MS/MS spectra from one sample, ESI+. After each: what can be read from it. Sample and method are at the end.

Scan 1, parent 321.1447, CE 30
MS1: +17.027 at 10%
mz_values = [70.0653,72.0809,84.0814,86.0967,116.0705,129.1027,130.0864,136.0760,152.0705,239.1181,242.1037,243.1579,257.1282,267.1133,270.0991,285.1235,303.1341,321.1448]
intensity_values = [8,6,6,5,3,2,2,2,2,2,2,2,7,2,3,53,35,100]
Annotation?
Best ion formula, uncertain: C16H21N2O5+. RT = 4.5 min.
Peak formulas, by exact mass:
- m/z 70.0653 C4H8N+
- m/z 72.0809 C4H10N+
- m/z 84.0814 C5H10N+
- m/z 86.0967 C5H12N+
- m/z 116.0705 C5H10NO2+
- m/z 136.0760 C8H10NO+ (C8H11NO4 lost)
- m/z 257.1282 C15H17N2O2+ (CH2O2 + H2O lost)
- m/z 285.1235 C16H17N2O3+ (2 H2O lost)
- m/z 303.1341 C16H19N2O4+ (H2O lost)
- m/z 321.1448 C16H21N2O5+ precursor

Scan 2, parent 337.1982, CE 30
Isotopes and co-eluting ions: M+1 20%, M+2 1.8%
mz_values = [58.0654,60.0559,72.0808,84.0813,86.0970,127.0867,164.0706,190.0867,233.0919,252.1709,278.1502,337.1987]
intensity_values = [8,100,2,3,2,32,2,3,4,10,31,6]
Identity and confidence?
Tentative formulas, best first: C15H25N6O3+ (score 0.59, explains 97%). If right, neutral C15H24N6O3, [M+H]+. Assuming C15H25N6O3+: fragments: 278.1502 C14H20N3O3+, 252.1709 C13H22N3O2+, 127.0867 C6H11N2O+, 58.0654 C3H8N+. RT = 4.5 min

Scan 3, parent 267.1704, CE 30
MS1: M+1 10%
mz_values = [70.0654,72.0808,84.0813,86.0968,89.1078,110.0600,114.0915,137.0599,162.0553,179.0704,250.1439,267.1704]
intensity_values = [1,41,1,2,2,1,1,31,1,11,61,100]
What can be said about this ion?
Likely COc1cc(CCC(=O)NCCCCN)ccc1O (C14H22N2O3, [M+H]+). RT = 4.5 min.
Peak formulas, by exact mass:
- m/z 72.0808 C4H10N+ from *CCCCN
- m/z 137.0599 C8H9O2+ from *Cc1ccc(O)c(OC)c1
- m/z 179.0704 C10H11O3+ from *C(=O)CCc1ccc(O)c(OC)c1
- m/z 250.1439 C14H20NO3+ (NH3 lost)
- m/z 267.1704 C14H23N2O3+ precursor
Candidates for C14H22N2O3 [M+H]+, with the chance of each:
- COc1cc(CCC(=O)NCCCCN)ccc1O (0.77)
- something else (0.23)

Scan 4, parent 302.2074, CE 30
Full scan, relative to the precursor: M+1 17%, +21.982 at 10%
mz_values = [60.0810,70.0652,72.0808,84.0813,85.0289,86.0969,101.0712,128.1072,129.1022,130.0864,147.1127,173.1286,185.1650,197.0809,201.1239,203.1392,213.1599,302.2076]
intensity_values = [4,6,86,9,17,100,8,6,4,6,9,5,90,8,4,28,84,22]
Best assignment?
[M+H]+ of C14H27N3O4; a weak lead is Ile-Val-Ala, CCC(C)C(N)C(=O)NC(C(=O)NC(C)C(=O)O)C(C)C or something close to it. RT = 4.6 min.
Peak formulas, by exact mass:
- m/z 60.0810 C3H10N+
- m/z 70.0652 C4H8N+
- m/z 72.0808 C4H10N+
- m/z 84.0813 C5H10N+
- m/z 85.0289 C4H5O2+
- m/z 86.0969 C5H12N+
- m/z 101.0712 C4H9N2O+
- m/z 128.1072 C7H14NO+ (C7H14N2O3 lost)
- m/z 129.1022 C6H13N2O+ (C8H15NO3 lost)
- m/z 130.0864 C6H12NO2+ (C8H16N2O2 lost)
- m/z 147.1127 C6H15N2O2+ (C8H13NO2 lost)
- m/z 173.1286 C8H17N2O2+ (C6H11NO2 lost)
- m/z 185.1650 C10H21N2O+ (C4H7NO3 lost)
- m/z 201.1239 C9H17N2O3+ (C5H11NO lost)
- m/z 203.1392 C9H19N2O3+ (C5H9NO lost)
- m/z 213.1599 C11H21N2O2+ (C3H7NO2 lost)
- m/z 302.2076 C14H28N3O4+ precursor
Candidates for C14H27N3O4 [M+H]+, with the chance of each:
- Ile-Val-Ala, CCC(C)C(N)C(=O)NC(C(=O)NC(C)C(=O)O)C(C)C (0.24)
- Val-Ile-Ala, CCC(C)C(NC(=O)C(N)C(C)C)C(=O)NC(C)C(=O)O (0.04)
- Leu-Val-Ala, CC(C)CC(N)C(=O)NC(C(=O)NC(C)C(=O)O)C(C)C (0.03)
- something else (0.69)

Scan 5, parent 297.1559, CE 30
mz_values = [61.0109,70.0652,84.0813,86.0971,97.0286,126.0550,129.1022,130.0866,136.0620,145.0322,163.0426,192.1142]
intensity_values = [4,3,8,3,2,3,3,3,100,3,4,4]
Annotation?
The ion is C13H21N4O4+. This ion alone may not settle the call. The spectrum may be mixed. RT = 4.5 min

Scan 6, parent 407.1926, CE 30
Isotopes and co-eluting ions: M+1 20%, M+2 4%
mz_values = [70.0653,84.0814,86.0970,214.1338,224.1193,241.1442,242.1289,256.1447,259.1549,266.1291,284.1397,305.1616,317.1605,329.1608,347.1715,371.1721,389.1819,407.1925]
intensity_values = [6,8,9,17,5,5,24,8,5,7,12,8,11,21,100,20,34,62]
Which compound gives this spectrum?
Best ion formula, uncertain: C19H27N4O6+. RT = 4.5 min.
Peak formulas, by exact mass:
- m/z 70.0653 C4H8N+
- m/z 84.0814 C5H10N+
- m/z 86.0970 C5H12N+
- m/z 214.1338 C13H16N3+ (C6H11NO6 lost)
- m/z 224.1193 C14H14N3+ (C5H13NO6 lost)
- m/z 242.1289 C14H16N3O+ (C5H11NO5 lost)
- m/z 256.1447 C15H18N3O+ (C4H9NO5 lost)
- m/z 266.1291 C16H16N3O+ (C3H11NO5 lost)
- m/z 284.1397 C16H18N3O2+ (C3H9NO4 lost)
- m/z 305.1616 C15H21N4O3+ (C4H6O3 lost)
- m/z 317.1605 C16H21N4O3+ (C3H6O3 lost)
- m/z 329.1608 C17H21N4O3+ (C2H6O3 lost)
- m/z 347.1715 C17H23N4O4+ (C2H4O2 lost)
- m/z 371.1721 C19H23N4O4+ (2 H2O lost)
- m/z 389.1819 C19H25N4O5+ (H2O lost)
- m/z 407.1925 C19H27N4O6+ precursor

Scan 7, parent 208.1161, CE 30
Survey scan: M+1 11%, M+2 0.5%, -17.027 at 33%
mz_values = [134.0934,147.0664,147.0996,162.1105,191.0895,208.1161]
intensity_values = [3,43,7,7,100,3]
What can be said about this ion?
Neutral losses: NH3 to 191.0895. RT = 4.6 min

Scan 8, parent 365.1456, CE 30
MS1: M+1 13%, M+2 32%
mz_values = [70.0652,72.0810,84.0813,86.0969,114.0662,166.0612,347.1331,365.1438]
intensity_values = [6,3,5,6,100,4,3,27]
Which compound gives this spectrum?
Best ion formula, uncertain: C16H21N4O6+. RT = 4.6 min.
Peak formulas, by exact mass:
- m/z 70.0652 C4H8N+
- m/z 84.0813 C5H10N+
- m/z 86.0969 C5H12N+
- m/z 114.0662 C4H8N3O+
- m/z 166.0612 C7H8N3O2+ (C9H13NO4 lost)
- m/z 365.1438 C16H21N4O6+ precursor

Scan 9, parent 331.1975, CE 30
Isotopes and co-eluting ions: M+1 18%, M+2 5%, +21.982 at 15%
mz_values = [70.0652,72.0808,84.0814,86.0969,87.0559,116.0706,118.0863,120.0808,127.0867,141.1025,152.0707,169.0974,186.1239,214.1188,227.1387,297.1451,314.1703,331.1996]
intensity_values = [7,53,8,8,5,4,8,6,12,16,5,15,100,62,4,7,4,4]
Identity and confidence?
[M+H]+ of C14H26N4O5; a weak lead is Asn-Val-Val, CC(C)C(NC(=O)C(NC(=O)C(N)CC(N)=O)C(C)C)C(=O)O or something close to it. Likely class: Polypeptides. RT = 4.5 min.
Peak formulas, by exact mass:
- m/z 70.0652 C4H8N+
- m/z 72.0808 C4H10N+
- m/z 84.0814 C5H10N+
- m/z 86.0969 C5H12N+
- m/z 87.0559 C3H7N2O+
- m/z 116.0706 C5H10NO2+
- m/z 118.0863 C5H12NO2+
- m/z 120.0808 C8H10N+
- m/z 127.0867 C6H11N2O+
- m/z 141.1025 C7H13N2O+ (C7H14N2O4 lost)
- m/z 152.0707 C8H10NO2+ (C6H17N3O3 lost)
- m/z 169.0974 C8H13N2O2+ (C6H14N2O3 lost)
- m/z 186.1239 C8H16N3O2+ (C6H11NO3 lost)
- m/z 214.1188 C9H16N3O3+ (C5H11NO2 lost)
- m/z 314.1703 C14H24N3O5+ (NH3 lost)
- m/z 331.1996 C14H27N4O5+ precursor
Candidates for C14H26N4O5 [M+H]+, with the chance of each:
- Asn-Val-Val, CC(C)C(NC(=O)C(NC(=O)C(N)CC(N)=O)C(C)C)C(=O)O (0.52)
- something else (0.48)

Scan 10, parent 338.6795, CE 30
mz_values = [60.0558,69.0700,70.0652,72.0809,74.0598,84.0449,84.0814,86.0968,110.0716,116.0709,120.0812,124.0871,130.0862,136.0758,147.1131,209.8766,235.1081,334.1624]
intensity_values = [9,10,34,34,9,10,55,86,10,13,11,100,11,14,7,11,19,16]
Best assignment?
Low-mass fragments fit 136.0758 C8H10NO+, 130.0862 C6H12NO2+, 124.0871 C6H10N3+, 120.0812 C8H10N+, 116.0709 C5H10NO2+, 110.0716 C5H8N3+, 86.0968 C5H12N+, 84.0814 C5H10N+, 84.0449 C4H6NO+, 74.0598 C3H8NO+, 72.0809 C4H10N+, 70.0652 C4H8N+, 69.0700 C5H9+. The spectrum may be mixed. RT = 4.6 min

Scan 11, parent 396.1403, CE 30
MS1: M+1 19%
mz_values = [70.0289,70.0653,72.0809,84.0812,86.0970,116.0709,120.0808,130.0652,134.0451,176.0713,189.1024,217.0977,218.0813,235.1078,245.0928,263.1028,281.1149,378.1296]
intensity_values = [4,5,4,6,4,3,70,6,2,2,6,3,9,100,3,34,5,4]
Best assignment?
[M+H]+ of C17H21N3O8; probably Asp-Phe-Asp, NC(CC(=O)O)C(=O)NC(Cc1ccccc1)C(=O)NC(CC(=O)O)C(=O)O or a near isomer. RT = 4.6 min.
Peak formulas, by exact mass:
- m/z 70.0653 C4H8N+
- m/z 84.0812 C5H10N+
- m/z 86.0970 C5H12N+
- m/z 120.0808 C8H10N+
- m/z 130.0652 C9H8N+
- m/z 189.1024 C11H13N2O+
- m/z 218.0813 C12H12NO3+ (C5H10N2O5 lost)
- m/z 235.1078 C12H15N2O3+ (C5H7NO5 lost)
- m/z 263.1028 C13H15N2O4+ (C4H7NO4 lost)
Candidates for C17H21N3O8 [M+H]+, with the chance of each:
- Asp-Phe-Asp, NC(CC(=O)O)C(=O)NC(Cc1ccccc1)C(=O)NC(CC(=O)O)C(=O)O (0.71)
- Phe-Asp-Asp, NC(Cc1ccccc1)C(=O)NC(CC(=O)O)C(=O)NC(CC(=O)O)C(=O)O (0.04)
- something else (0.25)

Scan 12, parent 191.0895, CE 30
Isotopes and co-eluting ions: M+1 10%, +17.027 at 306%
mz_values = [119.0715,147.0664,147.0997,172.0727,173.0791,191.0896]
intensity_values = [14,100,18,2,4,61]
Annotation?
Reads as siloxane background ion. RT = 4.6 min

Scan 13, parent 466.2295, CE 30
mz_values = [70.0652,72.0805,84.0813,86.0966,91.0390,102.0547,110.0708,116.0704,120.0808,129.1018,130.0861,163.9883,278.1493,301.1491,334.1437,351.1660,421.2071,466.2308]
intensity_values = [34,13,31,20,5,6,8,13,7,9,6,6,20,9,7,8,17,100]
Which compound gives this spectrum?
Tentative formulas, best first: C21H32N5O7+ (score 0.24, explains 88%). Low-mass fragments fit 130.0861 C6H12NO2+, 120.0808 C8H10N+, 116.0704 C5H10NO2+, 110.0708 C5H8N3+, 102.0547 C4H8NO2+, 91.0390 C3H7O3+, 86.0966 C5H12N+, 84.0813 C5H10N+, 72.0805 C4H10N+, 70.0652 C4H8N+. RT = 4.5 min

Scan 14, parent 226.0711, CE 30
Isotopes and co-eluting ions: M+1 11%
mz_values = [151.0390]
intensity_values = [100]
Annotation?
Best ion formula, uncertain: C10H12NO5+. A better scan would help confirm this. RT = 4.5 min.
Peak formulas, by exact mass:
- m/z 151.0390 C8H7O3+ (C2H5NO2 lost)

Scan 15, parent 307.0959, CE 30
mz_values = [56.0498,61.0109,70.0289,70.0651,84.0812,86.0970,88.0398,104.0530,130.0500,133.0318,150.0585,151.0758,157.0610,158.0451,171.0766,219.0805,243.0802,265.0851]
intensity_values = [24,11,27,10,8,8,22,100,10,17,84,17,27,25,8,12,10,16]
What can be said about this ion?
[M+H]+ of C11H18N2O6S; a weak lead is CSCCC(NC(=O)C(CC(=O)O)NC(C)=O)C(=O)O or something close to it. Likely class: Carboxylic acids and derivatives. RT = 4.5 min.
Peak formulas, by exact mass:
- m/z 56.0498 C3H6N+
- m/z 61.0109 C2H5S+
- m/z 70.0289 C3H4NO+
- m/z 70.0651 C4H8N+
- m/z 84.0812 C5H10N+
- m/z 86.0970 C5H12N+
- m/z 88.0398 C3H6NO2+
- m/z 104.0530 C4H10NS+
- m/z 130.0500 C5H8NO3+ (C6H11NO3S lost)
- m/z 133.0318 C5H9O2S+ (C6H10N2O4 lost)
- m/z 150.0585 C5H12NO2S+ (C6H7NO4 lost)
- m/z 151.0758 C9H11O2+ (C2H8N2O4S lost)
- m/z 157.0610 C6H9N2O3+ (C5H10O3S lost)
- m/z 158.0451 C6H8NO4+ (C5H11NO2S lost)
- m/z 171.0766 C7H11N2O3+ (C4H8O3S lost)
- m/z 219.0805 C8H15N2O3S+ (C3H4O3 lost)
- m/z 243.0802 C10H15N2O3S+ (CH2O2 + H2O lost)
- m/z 265.0851 C9H17N2O5S+ (C2H2O lost)
Candidates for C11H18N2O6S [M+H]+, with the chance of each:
- CSCCC(NC(=O)C(CC(=O)O)NC(C)=O)C(=O)O (0.65)
- something else (0.35)

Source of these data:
MS platform: Thermo Q Exactive Orbitrap
Preparation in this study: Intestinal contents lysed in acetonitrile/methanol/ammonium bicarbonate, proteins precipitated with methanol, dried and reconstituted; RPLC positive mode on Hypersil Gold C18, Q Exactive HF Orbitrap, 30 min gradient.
Run type: pooled QC
Run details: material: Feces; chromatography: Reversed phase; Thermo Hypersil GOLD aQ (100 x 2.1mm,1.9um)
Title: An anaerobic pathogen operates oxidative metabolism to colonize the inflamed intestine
